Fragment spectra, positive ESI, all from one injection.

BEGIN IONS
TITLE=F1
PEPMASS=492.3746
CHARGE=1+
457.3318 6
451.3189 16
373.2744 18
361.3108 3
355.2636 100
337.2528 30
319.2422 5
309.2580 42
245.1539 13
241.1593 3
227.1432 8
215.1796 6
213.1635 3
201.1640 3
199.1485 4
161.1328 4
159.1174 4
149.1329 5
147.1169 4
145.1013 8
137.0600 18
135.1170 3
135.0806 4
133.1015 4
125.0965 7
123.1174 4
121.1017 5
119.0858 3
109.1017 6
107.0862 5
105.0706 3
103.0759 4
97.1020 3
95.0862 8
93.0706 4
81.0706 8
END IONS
Fragments with one fitting formula: 145.1013 C11H13+, 125.0965 C8H13O+, 121.1017 C9H13+, 109.1017 C8H13+, 107.0862 C8H11+, 95.0862 C7H11+, 81.0706 C6H9+. Retention 602 s.

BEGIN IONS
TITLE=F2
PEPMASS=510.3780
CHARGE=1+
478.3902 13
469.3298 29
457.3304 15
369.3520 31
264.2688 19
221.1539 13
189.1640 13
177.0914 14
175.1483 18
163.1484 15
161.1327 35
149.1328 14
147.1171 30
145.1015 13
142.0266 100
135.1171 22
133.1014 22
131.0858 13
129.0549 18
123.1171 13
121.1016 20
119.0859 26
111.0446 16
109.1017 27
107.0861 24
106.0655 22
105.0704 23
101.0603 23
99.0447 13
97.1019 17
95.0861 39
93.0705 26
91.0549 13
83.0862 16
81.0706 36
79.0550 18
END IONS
Tentative composition C29H52NO6+. This ion alone may not settle the call. Estimated probability 0.63. Retention 607 s.
Assigned peaks: 79.0550 C6H7+ | 81.0706 C6H9+ | 83.0862 C6H11+ | 91.0549 C7H7+ | 93.0705 C7H9+ | 95.0861 C7H11+ | 97.1019 C7H13+ | 99.0447 C5H7O2+ | 101.0603 C5H9O2+ | 105.0704 C8H9+ | 107.0861 C8H11+ | 109.1017 C8H13+ | 111.0446 C6H7O2+ | 119.0859 C9H11+ | 121.1016 C9H13+ | 123.1171 C9H15+ | 129.0549 C6H9O3+ | 131.0858 C10H11+ | 133.1014 C10H13+ | 135.1171 C10H15+ | 142.0266 C6H6O4+• | 145.1015 C11H13+ | 147.1171 C11H15+ | 149.1328 C11H17+ | 161.1327 C12H17+ | 163.1484 C12H19+ | 175.1483 C13H19+ | 177.0914 C11H13O2+ | 189.1640 C14H21+ | 221.1539 C14H21O2+ | 264.2688 C18H34N+ | 369.3520 C27H45+ | 457.3304 C29H45O4+

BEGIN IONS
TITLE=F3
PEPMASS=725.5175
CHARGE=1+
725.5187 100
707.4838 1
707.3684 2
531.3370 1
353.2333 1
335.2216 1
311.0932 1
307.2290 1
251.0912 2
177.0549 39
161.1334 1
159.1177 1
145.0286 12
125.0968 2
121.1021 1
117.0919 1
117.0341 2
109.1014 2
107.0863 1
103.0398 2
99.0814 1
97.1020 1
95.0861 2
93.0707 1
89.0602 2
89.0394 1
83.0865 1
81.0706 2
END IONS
Fragments with one fitting formula: 103.0398 C4H7O3+, 95.0861 C7H11+, 81.0706 C6H9+. Retention 608 s.

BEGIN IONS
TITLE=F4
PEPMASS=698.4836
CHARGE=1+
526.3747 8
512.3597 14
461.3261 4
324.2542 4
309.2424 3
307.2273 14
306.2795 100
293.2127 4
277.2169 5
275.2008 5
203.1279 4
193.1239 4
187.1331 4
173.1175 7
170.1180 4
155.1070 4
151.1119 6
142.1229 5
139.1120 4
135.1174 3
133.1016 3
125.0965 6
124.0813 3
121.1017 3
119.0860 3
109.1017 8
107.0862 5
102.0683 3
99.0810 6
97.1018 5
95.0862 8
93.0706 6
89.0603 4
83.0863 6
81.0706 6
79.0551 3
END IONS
Tentative composition C38H68NO10+. Estimated probability 0.64. Retention 609 s.
Assigned peaks: 81.0706 C6H9+ | 83.0863 C6H11+ | 93.0706 C7H9+ | 95.0862 C7H11+ | 97.1018 C7H13+ | 99.0810 C6H11O+ | 107.0862 C8H11+ | 109.1017 C8H13+ | 125.0965 C8H13O+ | 139.1120 C9H15O+ | 142.1229 C8H16NO+ | 151.1119 C10H15O+ | 155.1070 C9H15O2+ | 173.1175 C9H17O3+ | 275.2008 C18H27O2+ | 277.2169 C18H29O2+ | 293.2127 C18H29O3+ | 306.2795 C20H36NO+ | 307.2273 C19H31O3+ | 461.3261 C28H45O5+ | 512.3597 C28H50NO7+ | 526.3747 C29H52NO7+

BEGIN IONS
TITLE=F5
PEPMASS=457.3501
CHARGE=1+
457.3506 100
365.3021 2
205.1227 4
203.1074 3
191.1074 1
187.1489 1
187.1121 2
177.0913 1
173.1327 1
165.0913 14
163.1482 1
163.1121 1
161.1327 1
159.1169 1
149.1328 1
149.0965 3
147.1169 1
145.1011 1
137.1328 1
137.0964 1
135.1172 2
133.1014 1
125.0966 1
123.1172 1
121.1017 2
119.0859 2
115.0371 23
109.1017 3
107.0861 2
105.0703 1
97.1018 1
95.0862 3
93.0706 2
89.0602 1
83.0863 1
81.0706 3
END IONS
Fragments with one fitting formula: 149.1328 C11H17+, 149.0965 C10H13O+, 147.1169 C11H15+, 135.1172 C10H15+, 123.1172 C9H15+, 121.1017 C9H13+, 119.0859 C9H11+, 109.1017 C8H13+, 107.0861 C8H11+, 105.0703 C8H9+, 95.0862 C7H11+, 93.0706 C7H9+, 81.0706 C6H9+. Retention 609 s.

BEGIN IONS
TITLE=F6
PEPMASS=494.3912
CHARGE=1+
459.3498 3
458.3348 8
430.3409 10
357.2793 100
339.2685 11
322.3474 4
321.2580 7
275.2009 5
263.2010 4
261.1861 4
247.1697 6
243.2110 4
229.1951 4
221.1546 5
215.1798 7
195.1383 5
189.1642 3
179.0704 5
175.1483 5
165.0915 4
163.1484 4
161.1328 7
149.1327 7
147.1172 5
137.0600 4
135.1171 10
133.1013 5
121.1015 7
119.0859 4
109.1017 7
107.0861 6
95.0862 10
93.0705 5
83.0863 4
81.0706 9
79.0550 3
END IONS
Fragments with one fitting formula: 161.1328 C12H17+, 149.1327 C11H17+, 147.1172 C11H15+, 135.1171 C10H15+, 121.1015 C9H13+, 109.1017 C8H13+, 107.0861 C8H11+, 95.0862 C7H11+, 81.0706 C6H9+. Retention 610 s.

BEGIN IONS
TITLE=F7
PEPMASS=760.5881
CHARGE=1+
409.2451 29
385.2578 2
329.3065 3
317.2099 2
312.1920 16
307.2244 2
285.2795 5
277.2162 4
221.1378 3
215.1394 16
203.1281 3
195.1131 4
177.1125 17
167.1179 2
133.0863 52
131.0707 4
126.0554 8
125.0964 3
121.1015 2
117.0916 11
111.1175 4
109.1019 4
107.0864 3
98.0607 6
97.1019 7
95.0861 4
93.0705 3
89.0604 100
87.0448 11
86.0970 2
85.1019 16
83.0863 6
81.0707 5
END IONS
Fragments with one fitting formula: 133.0863 C6H13O3+, 126.0554 C6H8NO2+, 117.0916 C6H13O2+, 98.0607 C5H8NO+, 97.1019 C7H13+, 89.0604 C4H9O2+, 87.0448 C4H7O2+, 85.1019 C6H13+, 83.0863 C6H11+. Retention 612 s.

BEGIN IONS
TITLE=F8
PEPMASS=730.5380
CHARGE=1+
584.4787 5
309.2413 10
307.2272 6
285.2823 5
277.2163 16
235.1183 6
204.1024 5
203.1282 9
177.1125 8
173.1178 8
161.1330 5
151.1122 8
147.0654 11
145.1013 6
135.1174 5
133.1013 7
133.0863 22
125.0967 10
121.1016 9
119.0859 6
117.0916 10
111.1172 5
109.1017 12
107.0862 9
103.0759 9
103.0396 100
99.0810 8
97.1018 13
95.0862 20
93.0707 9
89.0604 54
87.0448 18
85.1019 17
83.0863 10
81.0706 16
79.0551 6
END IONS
Tentative formulas, best first: C40H77NO8P+ (score 0.73, explains 96%). The first would be C40H76NO8P as [M+H]+. If C40H77NO8P+: fragments: 584.4787 C34H67NO4P+, 307.2272 C19H31O3+, 277.2163 C18H29O2+, 204.1024 C12H14NO2+, 203.1282 C10H19O4+, 173.1178 C9H17O3+, 161.1330 C12H17+, 151.1122 C10H15O+, 147.0654 C6H11O4+, 145.1013 C11H13+, 135.1174 C10H15+, 133.1013 C10H13+, 125.0967 C8H13O+, 121.1016 C9H13+, 119.0859 C9H11+, 117.0916 C6H13O2+, 111.1172 C8H15+, 109.1017 C8H13+, 107.0862 C8H11+, 103.0759 C5H11O2+, 103.0396 C4H7O3+, 99.0810 C6H11O+, 97.1018 C7H13+, 95.0862 C7H11+, 93.0707 C7H9+, 87.0448 C4H7O2+, 85.1019 C6H13+, 83.0863 C6H11+, 81.0706 C6H9+, 79.0551 C6H7+. Retention 613 s.

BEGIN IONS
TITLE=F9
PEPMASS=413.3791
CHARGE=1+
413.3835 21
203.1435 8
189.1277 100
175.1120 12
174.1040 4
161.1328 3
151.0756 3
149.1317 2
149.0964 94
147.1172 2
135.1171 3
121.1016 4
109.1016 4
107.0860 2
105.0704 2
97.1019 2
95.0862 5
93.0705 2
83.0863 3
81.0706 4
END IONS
Tentatively alpha-Tocopherol, Cc1c(C)c2c(c(C)c1O)CCC(C)(CCCC(C)CCCC(C)CCCC(C)C)O2 or a related isomer (C29H50O2, [M+H-H2O]+). Class: Prenol lipids. Estimated probability 0.61. Retention 614 s.
Ranked candidates: alpha-Tocopherol, Cc1c(C)c2c(c(C)c1O)CCC(C)(CCCC(C)CCCC(C)CCCC(C)C)O2 as [M+H-H2O]+: 0.61 | 2,5,7,8-tetramethyl-2-(4,8,12-trimethyltridecyl)chromene, Cc1cc(C)c2c(c1C)OC(C)(CCCC(C)CCCC(C)CCCC(C)C)C=C2 as [M+H]+ (in silico): 0.04 | 2-hexadecyl-2,5,7,8-tetramethyl-3,4-dihydrochromen-6-ol, CCCCCCCCCCCCCCCCC1(C)CCc2c(C)c(O)c(C)c(C)c2O1 as [M+H-H2O]+: 0.03 | Cc1cc(C)c2c(c1C)OC(C)(CCCC(C)CCCC(C)CCCC(C)C)C(O)C2 as [M+H-H2O]+: 0.03 | Cc1c(C)c2c(c(C)c1O)CC(C)(CCCC(C)CCCC(C)CCCC(C)C)OC2 as [M+H-H2O]+: 0.03 | not listed: 0.26
Assigned peaks: 81.0706 C6H9+ | 95.0862 C7H11+ | 121.1016 C9H13+ | 149.0964 C10H13O+ | 175.1120 C12H15O+ | 189.1277 C13H17O+ | 203.1435 C14H19O+ | 413.3835 C29H49O+ precursor

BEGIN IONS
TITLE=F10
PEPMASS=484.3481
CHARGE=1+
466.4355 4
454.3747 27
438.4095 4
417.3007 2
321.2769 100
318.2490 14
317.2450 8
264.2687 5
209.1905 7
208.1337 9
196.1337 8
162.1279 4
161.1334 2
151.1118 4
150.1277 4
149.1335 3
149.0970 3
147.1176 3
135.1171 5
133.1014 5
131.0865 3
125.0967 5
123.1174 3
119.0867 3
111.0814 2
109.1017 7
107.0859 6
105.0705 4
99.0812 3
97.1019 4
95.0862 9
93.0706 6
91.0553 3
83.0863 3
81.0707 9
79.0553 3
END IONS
Fragments with one fitting formula: 133.1014 C10H13+, 109.1017 C8H13+, 107.0859 C8H11+, 95.0862 C7H11+, 93.0706 C7H9+, 81.0707 C6H9+. Retention 618 s.

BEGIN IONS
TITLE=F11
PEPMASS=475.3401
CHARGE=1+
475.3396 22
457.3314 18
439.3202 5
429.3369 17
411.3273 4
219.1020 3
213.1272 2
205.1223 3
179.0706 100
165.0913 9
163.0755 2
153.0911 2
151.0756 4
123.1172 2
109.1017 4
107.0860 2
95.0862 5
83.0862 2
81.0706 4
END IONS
C29H47O5+; most likely C29H46O5 as [M+H]+. No structure assigned. A better scan would help confirm this. Estimated probability 0.85. Retention 621 s.
Ranked candidates for C29H46O5 [M+H]+: Cc1c(C)c2c(c(C)c1O)C(=O)CC(C)(CCCC(C)CCCC(C)CCCC(C)C(=O)O)O2 (in silico): 0.18 | not listed: 0.82
Assigned peaks: 81.0706 C6H9+ | 95.0862 C7H11+ | 165.0913 C10H13O2+ | 179.0706 C10H11O3+ | 411.3273 C28H43O2+ | 429.3369 C28H45O3+ | 439.3202 C29H43O3+ | 457.3314 C29H45O4+ | 475.3396 C29H47O5+ precursor

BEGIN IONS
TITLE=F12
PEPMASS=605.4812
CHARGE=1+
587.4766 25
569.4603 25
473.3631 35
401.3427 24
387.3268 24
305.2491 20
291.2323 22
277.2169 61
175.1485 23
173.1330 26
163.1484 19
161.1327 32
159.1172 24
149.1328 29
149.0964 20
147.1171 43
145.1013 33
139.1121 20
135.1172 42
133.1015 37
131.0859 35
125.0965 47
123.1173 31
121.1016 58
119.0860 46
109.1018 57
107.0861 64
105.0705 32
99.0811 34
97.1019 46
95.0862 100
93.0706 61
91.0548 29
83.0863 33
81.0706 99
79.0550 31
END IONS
Tentative composition C37H65O6+. The call may need more than this one scan. Estimated probability 0.62. Retention 626 s.
Assigned peaks: 79.0550 C6H7+ | 81.0706 C6H9+ | 83.0863 C6H11+ | 91.0548 C7H7+ | 93.0706 C7H9+ | 95.0862 C7H11+ | 97.1019 C7H13+ | 99.0811 C6H11O+ | 105.0705 C8H9+ | 107.0861 C8H11+ | 109.1018 C8H13+ | 119.0860 C9H11+ | 121.1016 C9H13+ | 123.1173 C9H15+ | 125.0965 C8H13O+ | 131.0859 C10H11+ | 133.1015 C10H13+ | 135.1172 C10H15+ | 139.1121 C9H15O+ | 145.1013 C11H13+ | 147.1171 C11H15+ | 149.0964 C10H13O+ | 149.1328 C11H17+ | 159.1172 C12H15+ | 161.1327 C12H17+ | 163.1484 C12H19+ | 173.1330 C13H17+ | 175.1485 C13H19+ | 277.2169 C18H29O2+ | 291.2323 C19H31O2+ | 305.2491 C20H33O2+ | 387.3268 C26H43O2+ | 401.3427 C27H45O2+ | 473.3631 C30H49O4+ | 569.4603 C37H61O4+

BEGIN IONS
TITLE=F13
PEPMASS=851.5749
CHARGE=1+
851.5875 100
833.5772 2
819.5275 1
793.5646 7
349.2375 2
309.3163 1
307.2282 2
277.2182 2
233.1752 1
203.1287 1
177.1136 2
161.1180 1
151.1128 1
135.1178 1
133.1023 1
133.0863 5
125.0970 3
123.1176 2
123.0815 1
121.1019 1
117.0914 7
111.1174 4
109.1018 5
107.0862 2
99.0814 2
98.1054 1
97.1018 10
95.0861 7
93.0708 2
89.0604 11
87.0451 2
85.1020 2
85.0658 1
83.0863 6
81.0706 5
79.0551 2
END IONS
Tentative composition C42H84NaO15+. This ion alone may not settle the call. Estimated probability 0.72. Retention 634 s.
Assigned peaks: 79.0551 C6H7+ | 81.0706 C6H9+ | 83.0863 C6H11+ | 85.0658 C5H9O+ | 85.1020 C6H13+ | 87.0451 C4H7O2+ | 89.0604 C4H9O2+ | 93.0708 C7H9+ | 95.0861 C7H11+ | 97.1018 C7H13+ | 99.0814 C6H11O+ | 107.0862 C8H11+ | 109.1018 C8H13+ | 111.1174 C8H15+ | 117.0914 C6H13O2+ | 121.1019 C9H13+ | 123.0815 C8H11O+ | 123.1176 C9H15+ | 125.0970 C8H13O+ | 133.0863 C6H13O3+ | 133.1023 C10H13+ | 135.1178 C10H15+ | 151.1128 C10H15O+ | 161.1180 C8H17O3+ | 203.1287 C10H19O4+ | 233.1752 C12H25O4+ | 277.2182 C18H29O2+ | 307.2282 C19H31O3+ | 309.3163 C21H41O+ | 793.5646 C40H82NaO13+

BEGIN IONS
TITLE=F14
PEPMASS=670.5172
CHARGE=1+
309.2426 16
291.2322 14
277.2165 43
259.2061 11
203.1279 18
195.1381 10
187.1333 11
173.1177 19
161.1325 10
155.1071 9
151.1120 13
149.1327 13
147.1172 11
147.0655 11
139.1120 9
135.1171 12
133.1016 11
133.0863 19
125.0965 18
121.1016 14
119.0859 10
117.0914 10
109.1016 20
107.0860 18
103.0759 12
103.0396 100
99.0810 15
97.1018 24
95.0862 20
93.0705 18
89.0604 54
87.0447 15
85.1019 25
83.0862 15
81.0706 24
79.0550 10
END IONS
Fragments with one fitting formula: 173.1177 C9H17O3+, 161.1325 C12H17+, 155.1071 C9H15O2+, 149.1327 C11H17+, 147.1172 C11H15+, 135.1171 C10H15+, 133.1016 C10H13+, 133.0863 C6H13O3+, 125.0965 C8H13O+, 121.1016 C9H13+, 119.0859 C9H11+, 117.0914 C6H13O2+, 109.1016 C8H13+, 107.0860 C8H11+, 103.0759 C5H11O2+, 103.0396 C4H7O3+, 99.0810 C6H11O+, 97.1018 C7H13+, 95.0862 C7H11+, 93.0705 C7H9+, 89.0604 C4H9O2+, 87.0447 C4H7O2+, 85.1019 C6H13+, 83.0862 C6H11+, 81.0706 C6H9+, 79.0550 C6H7+. Retention 636 s.

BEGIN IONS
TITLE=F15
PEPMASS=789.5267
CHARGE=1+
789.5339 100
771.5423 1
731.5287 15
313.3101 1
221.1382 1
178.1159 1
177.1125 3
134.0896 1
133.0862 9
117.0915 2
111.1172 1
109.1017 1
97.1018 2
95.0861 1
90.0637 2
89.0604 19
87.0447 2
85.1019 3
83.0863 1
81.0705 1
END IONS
Fragments with one fitting formula: 117.0915 C6H13O2+, 97.1018 C7H13+, 89.0604 C4H9O2+, 87.0447 C4H7O2+, 85.1019 C6H13+, 83.0863 C6H11+. Retention 637 s.

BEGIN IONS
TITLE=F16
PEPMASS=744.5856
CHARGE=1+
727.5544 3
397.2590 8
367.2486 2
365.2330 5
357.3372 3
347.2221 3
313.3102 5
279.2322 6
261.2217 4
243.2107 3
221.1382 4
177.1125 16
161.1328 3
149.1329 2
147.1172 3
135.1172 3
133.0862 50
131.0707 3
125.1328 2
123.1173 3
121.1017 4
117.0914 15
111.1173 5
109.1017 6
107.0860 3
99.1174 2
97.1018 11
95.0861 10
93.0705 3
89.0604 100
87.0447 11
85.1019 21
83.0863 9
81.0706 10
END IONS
Tentatively CCCCCCCCCCCCCCCCOCCOCCOCCOCCOCCOCCOCCOCCOCCOCCOCCO or a related isomer (C38H78O12, [M+NH4]+). Class: Organooxygen compounds. Estimated probability 0.60. Retention 638 s.
Ranked candidates for C38H78O12 [M+NH4]+: CCCCCCCCCCCCCCCCOCCOCCOCCOCCOCCOCCOCCOCCOCCOCCOCCO: 0.60 | not listed: 0.40
Assigned peaks: 81.0706 C6H9+ | 83.0863 C6H11+ | 85.1019 C6H13+ | 87.0447 C4H7O2+ | 89.0604 C4H9O2+ | 95.0861 C7H11+ | 97.1018 C7H13+ | 109.1017 C8H13+ | 111.1173 C8H15+ | 117.0914 C6H13O2+ | 121.1017 C9H13+ | 133.0862 C6H13O3+ | 177.1125 C8H17O4+ | 261.2217 C18H29O+ | 279.2322 C18H31O2+ | 313.3102 C20H41O2+ | 365.2330 C21H33O5+ | 397.2590 C22H37O6+

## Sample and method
Source: Mus musculus
Acquired on: Q Exactive
Preparation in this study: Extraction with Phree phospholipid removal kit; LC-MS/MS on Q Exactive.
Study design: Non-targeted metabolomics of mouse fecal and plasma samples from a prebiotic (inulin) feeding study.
Treatment: inulin prebiotic
Extract: Phree phospholipid removal kit
Material: feces
Data set: Plasma and Fecal Samples
Tags: metabolomics, plasma
MassIVE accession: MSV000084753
